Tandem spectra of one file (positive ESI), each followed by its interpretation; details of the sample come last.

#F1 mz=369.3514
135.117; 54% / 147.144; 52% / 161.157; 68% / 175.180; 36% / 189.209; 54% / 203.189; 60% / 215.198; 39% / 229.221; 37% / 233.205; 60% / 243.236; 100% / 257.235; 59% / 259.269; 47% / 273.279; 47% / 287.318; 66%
Best ion formula, uncertain: C27H45+. A better scan would help confirm this. Some main peaks are unassigned, so the spectrum may be mixed. Observed at 28.5 min.

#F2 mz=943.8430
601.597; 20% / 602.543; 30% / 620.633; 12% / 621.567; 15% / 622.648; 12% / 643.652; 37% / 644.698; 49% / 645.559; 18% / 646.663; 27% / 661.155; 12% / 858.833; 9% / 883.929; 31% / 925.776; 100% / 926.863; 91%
Best ion formula, uncertain: C59H111N2O6+. This ion alone may not settle the call. Observed at 28.5 min.

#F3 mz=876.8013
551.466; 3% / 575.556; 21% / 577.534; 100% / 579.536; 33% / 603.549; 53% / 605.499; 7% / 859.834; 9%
The ion is C55H106NO6+. A better scan would help confirm this. Observed at 28.5 min.

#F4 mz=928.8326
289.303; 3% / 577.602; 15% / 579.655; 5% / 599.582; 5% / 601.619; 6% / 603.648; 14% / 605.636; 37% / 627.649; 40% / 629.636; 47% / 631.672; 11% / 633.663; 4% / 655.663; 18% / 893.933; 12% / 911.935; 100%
Best ion formula, uncertain: C59H110NO6+. Observed at 28.5 min.

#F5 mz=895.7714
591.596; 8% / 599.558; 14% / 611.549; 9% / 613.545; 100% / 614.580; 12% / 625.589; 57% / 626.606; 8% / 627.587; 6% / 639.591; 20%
The ion is C56H104NaO6+. A better scan would help confirm this. Observed at 28.5 min.

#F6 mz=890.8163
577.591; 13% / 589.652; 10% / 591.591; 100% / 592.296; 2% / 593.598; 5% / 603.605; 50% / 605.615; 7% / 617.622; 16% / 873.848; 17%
Best ion formula, uncertain: C56H108NO6+. Observed at 28.6 min.

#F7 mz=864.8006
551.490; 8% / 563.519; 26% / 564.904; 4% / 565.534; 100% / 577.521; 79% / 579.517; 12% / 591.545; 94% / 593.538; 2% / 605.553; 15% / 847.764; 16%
The ion is C54H106NO6+. Observed at 28.6 min.

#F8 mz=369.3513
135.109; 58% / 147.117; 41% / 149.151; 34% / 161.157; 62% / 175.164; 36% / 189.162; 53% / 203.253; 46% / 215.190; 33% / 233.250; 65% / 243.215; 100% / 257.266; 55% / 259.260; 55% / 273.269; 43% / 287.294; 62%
Best ion formula, uncertain: C27H45+. A better scan would help confirm this. Some main peaks are unassigned, so the spectrum may be mixed. Observed at 28.6 min.

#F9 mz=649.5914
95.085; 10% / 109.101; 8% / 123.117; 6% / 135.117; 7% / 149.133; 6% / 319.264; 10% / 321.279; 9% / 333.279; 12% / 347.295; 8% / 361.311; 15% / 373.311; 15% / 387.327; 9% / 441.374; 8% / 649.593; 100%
Best ion formula, uncertain: C45H77O2+. Estimated probability 0.77. Observed at 28.7 min.

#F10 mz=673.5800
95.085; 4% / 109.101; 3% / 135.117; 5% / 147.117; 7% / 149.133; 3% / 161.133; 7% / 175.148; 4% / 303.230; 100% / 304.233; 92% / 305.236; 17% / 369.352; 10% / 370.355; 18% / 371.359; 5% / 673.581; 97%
The ion is C45H76NaO2+. The selected precursor is its M+2 isotope peak. Observed at 28.7 min.

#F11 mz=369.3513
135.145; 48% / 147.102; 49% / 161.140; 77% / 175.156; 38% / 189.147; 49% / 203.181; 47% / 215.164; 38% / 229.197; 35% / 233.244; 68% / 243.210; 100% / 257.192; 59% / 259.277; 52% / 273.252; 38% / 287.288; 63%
Best ion formula, uncertain: C27H45+. Some main peaks are unassigned, so the spectrum may be mixed. Observed at 28.7 min.

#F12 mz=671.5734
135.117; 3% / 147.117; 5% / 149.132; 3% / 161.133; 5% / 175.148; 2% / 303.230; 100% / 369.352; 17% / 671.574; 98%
A weak lead: CE 18:2, C45H76O2, [M+Na]+. Estimated probability 0.58. Observed at 28.7 min.

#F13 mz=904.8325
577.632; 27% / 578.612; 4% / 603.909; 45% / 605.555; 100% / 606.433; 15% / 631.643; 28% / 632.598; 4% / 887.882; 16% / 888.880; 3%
Best ion formula, uncertain: C57H110NO6+. Observed at 28.8 min.

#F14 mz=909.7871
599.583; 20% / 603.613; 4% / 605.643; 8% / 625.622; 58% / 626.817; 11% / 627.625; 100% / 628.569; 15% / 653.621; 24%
The ion is C57H106NaO6+. A better scan would help confirm this. Observed at 28.8 min.

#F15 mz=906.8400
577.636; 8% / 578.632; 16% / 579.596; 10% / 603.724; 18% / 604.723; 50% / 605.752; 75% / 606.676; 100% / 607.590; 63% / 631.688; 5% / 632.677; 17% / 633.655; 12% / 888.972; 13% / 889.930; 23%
Best ion formula, uncertain: C57H110NO6+. The selected precursor is its M+2 isotope peak. Observed at 28.8 min.

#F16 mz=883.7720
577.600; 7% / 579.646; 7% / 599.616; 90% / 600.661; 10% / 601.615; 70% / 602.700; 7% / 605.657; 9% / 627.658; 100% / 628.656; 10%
The ion is C55H104NaO6+. A better scan would help confirm this. Observed at 28.8 min.

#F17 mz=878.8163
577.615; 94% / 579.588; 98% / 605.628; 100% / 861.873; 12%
Best ion formula, uncertain: C55H108NO6+. A better scan would help confirm this. Observed at 28.9 min.

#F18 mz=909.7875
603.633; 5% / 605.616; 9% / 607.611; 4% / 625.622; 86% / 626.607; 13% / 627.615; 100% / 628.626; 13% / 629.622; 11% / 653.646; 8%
The ion is C57H106NaO6+. A better scan would help confirm this. Observed at 28.9 min.

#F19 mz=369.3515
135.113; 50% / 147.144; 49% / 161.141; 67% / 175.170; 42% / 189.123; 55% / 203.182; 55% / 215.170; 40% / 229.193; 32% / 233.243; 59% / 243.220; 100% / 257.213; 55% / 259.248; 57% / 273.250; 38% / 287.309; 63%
Best ion formula, uncertain: C27H45+. A better scan would help confirm this. Some main peaks are unassigned, so the spectrum may be mixed. Observed at 29.0 min.

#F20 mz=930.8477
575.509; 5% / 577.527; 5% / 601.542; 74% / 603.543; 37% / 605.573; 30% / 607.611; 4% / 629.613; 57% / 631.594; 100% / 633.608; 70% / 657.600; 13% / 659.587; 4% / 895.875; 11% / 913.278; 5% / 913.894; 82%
The ion is C59H112NO6+. Likely class: Glycerolipids. Estimated probability 1.00. Observed at 29.0 min.

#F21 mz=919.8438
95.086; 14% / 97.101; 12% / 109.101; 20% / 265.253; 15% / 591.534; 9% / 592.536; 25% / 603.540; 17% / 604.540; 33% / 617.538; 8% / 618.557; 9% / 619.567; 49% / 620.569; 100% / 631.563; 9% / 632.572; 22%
The ion is C57H111N2O6+. This ion alone may not settle the call. Estimated probability 0.94. Observed at 29.0 min.

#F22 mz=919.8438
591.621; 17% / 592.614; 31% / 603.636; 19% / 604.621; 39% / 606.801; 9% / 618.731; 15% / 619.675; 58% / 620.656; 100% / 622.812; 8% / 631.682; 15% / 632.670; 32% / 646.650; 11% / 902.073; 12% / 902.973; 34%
Best ion formula, uncertain: C57H111N2O6+. This ion alone may not settle the call. Estimated probability 0.85. Observed at 29.0 min.

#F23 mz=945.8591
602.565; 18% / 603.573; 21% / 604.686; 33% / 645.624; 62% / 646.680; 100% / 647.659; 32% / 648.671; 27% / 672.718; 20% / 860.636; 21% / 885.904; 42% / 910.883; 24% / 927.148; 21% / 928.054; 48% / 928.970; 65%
Best ion formula, uncertain: C59H113N2O6+. This ion alone may not settle the call. Observed at 29.0 min.

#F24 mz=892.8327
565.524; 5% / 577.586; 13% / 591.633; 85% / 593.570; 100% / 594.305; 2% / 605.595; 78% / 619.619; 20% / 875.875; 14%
Best ion formula, uncertain: C56H110NO6+. A better scan would help confirm this. Observed at 29.0 min.

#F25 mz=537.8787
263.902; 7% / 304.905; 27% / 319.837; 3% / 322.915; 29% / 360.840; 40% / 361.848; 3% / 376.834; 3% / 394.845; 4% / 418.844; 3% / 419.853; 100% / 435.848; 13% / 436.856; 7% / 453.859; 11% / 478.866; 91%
Likely inorganic or metal-containing ion. Estimated probability 0.80. Observed at 29.0 min.

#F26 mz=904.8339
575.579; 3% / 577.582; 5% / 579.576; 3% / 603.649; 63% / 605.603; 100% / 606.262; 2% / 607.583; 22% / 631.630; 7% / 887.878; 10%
The ion is C57H110NO6+. A better scan would help confirm this. Observed at 29.1 min.

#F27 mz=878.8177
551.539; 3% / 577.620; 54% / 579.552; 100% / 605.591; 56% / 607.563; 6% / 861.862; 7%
Best ion formula, uncertain: C55H108NO6+. A better scan would help confirm this. Observed at 29.1 min.

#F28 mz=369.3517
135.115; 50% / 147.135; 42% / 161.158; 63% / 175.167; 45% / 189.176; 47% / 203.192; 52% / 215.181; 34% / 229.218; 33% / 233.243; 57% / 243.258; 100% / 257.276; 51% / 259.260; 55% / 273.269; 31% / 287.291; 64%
The ion is C27H45+. A better scan would help confirm this. Some main peaks are unassigned, so the spectrum may be mixed. Observed at 29.1 min.

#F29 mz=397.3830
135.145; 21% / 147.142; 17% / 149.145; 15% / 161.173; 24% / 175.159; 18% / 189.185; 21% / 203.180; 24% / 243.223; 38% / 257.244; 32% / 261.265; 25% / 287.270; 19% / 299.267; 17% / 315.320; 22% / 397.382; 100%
Best ion formula, uncertain: C29H49+. A better scan would help confirm this. Some main peaks are unassigned, so the spectrum may be mixed. Observed at 29.1 min.

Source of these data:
Instrument: LTQ Velos ETD
Study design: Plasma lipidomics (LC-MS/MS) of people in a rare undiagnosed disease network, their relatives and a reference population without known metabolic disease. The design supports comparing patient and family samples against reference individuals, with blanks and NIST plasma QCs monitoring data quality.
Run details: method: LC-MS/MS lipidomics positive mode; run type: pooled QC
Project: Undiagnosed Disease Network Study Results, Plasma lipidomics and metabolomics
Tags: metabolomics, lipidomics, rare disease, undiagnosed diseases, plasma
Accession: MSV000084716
